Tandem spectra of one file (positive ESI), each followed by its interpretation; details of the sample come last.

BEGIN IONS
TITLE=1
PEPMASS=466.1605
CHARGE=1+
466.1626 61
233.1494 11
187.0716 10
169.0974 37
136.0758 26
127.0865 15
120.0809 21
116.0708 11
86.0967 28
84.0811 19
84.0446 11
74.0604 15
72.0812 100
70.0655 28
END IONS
Candidate ion formulas, none certain: C24H24N3O7+, score 0.21. Fragments with one fitting formula: 86.0967 C5H12N+, 72.0812 C4H10N+, 70.0655 C4H8N+. Possible markers: 86.0967 (leucine or isoleucine immonium), 70.0655 (proline immonium). Elutes at 1.4 min.

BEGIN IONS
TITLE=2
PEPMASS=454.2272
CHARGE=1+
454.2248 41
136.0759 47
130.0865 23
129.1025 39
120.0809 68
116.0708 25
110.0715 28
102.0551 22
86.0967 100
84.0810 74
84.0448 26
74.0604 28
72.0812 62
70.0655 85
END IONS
Fragments with one fitting formula: 86.0967 C5H12N+, 84.0810 C5H10N+, 70.0655 C4H8N+. Possible markers: 86.0967 (leucine or isoleucine immonium), 84.0810 (lysine or pipecolate immonium), 70.0655 (proline immonium). Elutes at 1.4 min.

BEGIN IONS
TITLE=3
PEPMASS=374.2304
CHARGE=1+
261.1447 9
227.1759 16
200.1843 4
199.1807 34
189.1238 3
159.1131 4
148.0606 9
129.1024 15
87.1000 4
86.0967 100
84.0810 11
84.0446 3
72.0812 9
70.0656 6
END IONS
Tentatively Ile-Ile-Glu, CCC(C)C(N)C(=O)NC(C(=O)NC(CCC(=O)O)C(=O)O)C(C)CC or a related isomer (C17H31N3O6, [M+H]+). (p = 0.51). Elutes at 1.4 min.
Chance of each structure for C17H31N3O6 [M+H]+: Ile-Ile-Glu, CCC(C)C(N)C(=O)NC(C(=O)NC(CCC(=O)O)C(=O)O)C(C)CC 0.16 | Leu-Leu-Glu, CC(C)CC(N)C(=O)NC(CC(C)C)C(=O)NC(CCC(=O)O)C(=O)O 0.10 | Ile-Leu-Glu, CCC(C)C(N)C(=O)NC(CC(C)C)C(=O)NC(CCC(=O)O)C(=O)O 0.07 | Leu-Ile-Glu, CCC(C)C(NC(=O)C(N)CC(C)C)C(=O)NC(CCC(=O)O)C(=O)O 0.05 | none of these 0.62

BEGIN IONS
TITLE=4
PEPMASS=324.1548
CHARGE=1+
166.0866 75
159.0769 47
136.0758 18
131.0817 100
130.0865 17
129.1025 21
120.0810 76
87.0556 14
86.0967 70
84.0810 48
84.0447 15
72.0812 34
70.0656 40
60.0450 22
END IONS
Tentatively Gly-Thr-Phe, CC(O)C(NC(=O)CN)C(=O)NC(Cc1ccccc1)C(=O)O or a related isomer (C15H21N3O5, [M+H]+). (p = 0.60). Elutes at 1.3 min.
Chance of each structure for C15H21N3O5 [M+H]+: Gly-Thr-Phe, CC(O)C(NC(=O)CN)C(=O)NC(Cc1ccccc1)C(=O)O 0.60 | Thr-Gly-Phe, CC(O)C(N)C(=O)NCC(=O)NC(Cc1ccccc1)C(=O)O 0.05 | none of these 0.35

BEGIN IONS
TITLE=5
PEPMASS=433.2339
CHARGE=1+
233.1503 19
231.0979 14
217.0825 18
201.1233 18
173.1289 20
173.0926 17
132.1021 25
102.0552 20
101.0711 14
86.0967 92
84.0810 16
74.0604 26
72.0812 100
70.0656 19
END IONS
Candidate ion formulas, none certain: C23H33N2O6+, score 0.22. Fragments with one fitting formula: 86.0967 C5H12N+, 74.0604 C3H8NO+, 72.0812 C4H10N+. Possible markers: 86.0967 (leucine or isoleucine immonium). Elutes at 1.3 min.

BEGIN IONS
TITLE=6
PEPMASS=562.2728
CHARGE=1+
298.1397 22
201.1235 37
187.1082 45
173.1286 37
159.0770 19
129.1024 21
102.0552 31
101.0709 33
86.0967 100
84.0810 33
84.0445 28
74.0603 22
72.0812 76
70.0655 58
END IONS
Ion formula probably C23H40N5O11+. (p = 0.56). Elutes at 1.3 min.

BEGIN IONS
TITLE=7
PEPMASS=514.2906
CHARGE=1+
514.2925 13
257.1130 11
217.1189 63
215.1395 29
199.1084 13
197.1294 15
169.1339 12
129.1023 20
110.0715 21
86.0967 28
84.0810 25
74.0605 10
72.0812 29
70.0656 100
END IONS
Candidate ion formulas, none certain: C28H40N3O6+, score 0.14. Fragments with one fitting formula: 86.0967 C5H12N+, 72.0812 C4H10N+, 70.0656 C4H8N+. Possible markers: 86.0967 (leucine or isoleucine immonium), 70.0656 (proline immonium). Elutes at 1.3 min.

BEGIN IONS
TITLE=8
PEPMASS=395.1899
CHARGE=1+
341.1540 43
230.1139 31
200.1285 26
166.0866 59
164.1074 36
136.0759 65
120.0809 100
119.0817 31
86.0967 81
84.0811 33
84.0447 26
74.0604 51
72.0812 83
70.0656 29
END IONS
Fragments with one fitting formula: 136.0759 C8H10NO+, 86.0967 C5H12N+, 72.0812 C4H10N+. Possible markers: 136.0759 (tyrosine immonium), 86.0967 (leucine or isoleucine immonium). Elutes at 1.4 min.

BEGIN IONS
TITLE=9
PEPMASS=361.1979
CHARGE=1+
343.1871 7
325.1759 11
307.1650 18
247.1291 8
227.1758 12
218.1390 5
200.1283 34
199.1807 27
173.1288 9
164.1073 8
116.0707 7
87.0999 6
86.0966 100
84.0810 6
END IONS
Assigned ions: 307.1650 C16H23N2O4+, 200.1283 C10H18NO3+, 199.1807 C11H23N2O+, 86.0966 C5H12N+. C16H29N2O7+; most likely C16H28N2O7 as [M+H]+. No structure assigned. Likely class: Carboxylic acids and derivatives. (p = 0.90). Elutes at 1.3 min.

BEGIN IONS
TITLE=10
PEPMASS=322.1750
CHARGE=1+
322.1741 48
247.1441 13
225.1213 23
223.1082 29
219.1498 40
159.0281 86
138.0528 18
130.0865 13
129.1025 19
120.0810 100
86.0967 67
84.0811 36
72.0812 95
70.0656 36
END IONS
Fragments: 86.0967 C5H12N+, 72.0812 C4H10N+. Ion formula probably C16H24N3O4+. (p = 0.72). Elutes at 1.4 min.
Chance of each structure for C16H23N3O4 [M+H]+: Phe-Val-Gly, CC(C)C(NC(=O)C(N)Cc1ccccc1)C(=O)NCC(=O)O 0.15 | none of these 0.85

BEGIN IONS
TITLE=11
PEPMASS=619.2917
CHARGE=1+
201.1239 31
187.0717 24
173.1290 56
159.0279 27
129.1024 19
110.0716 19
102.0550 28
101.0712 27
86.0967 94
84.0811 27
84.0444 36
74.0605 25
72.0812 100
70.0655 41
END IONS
Fragments with one fitting formula: 86.0967 C5H12N+, 72.0812 C4H10N+, 70.0655 C4H8N+. Possible markers: 86.0967 (leucine or isoleucine immonium), 70.0655 (proline immonium). Elutes at 1.4 min.

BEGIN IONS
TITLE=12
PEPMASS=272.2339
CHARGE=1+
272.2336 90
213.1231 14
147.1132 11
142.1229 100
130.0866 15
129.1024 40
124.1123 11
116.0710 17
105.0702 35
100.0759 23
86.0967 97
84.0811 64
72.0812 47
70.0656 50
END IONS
C14H30N3O2+; most likely C14H29N3O2 as [M+H]+. No structure assigned. (p = 0.75). Elutes at 1.4 min.

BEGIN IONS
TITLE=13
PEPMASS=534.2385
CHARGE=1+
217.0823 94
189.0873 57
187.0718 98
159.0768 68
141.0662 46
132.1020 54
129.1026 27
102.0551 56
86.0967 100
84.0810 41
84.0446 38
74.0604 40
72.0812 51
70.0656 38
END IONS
C21H36N5O11+; most likely C21H35N5O11 as [M+H]+. No structure assigned. (p = 0.87). Elutes at 1.4 min.

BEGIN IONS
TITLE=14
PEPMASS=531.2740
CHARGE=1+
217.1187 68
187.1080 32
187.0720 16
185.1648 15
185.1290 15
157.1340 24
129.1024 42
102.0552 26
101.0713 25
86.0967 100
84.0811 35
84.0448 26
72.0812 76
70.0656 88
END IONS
Ion formula probably C22H39N6O9+. A better scan would help confirm this. (p = 0.76). Elutes at 1.4 min.

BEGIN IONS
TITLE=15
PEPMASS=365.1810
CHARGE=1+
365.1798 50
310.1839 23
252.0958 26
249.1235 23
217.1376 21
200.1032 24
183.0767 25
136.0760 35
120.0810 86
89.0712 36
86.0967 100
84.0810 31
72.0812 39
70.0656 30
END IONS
Candidate ion formulas, none certain: C17H25N4O5+, score 0.08. Fragments with one fitting formula: 89.0712 C3H9N2O+, 86.0967 C5H12N+, 72.0812 C4H10N+. Possible markers: 86.0967 (leucine or isoleucine immonium). Elutes at 1.4 min.

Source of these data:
Organism: Mus musculus
Acquired on: Q Exactive
Sample: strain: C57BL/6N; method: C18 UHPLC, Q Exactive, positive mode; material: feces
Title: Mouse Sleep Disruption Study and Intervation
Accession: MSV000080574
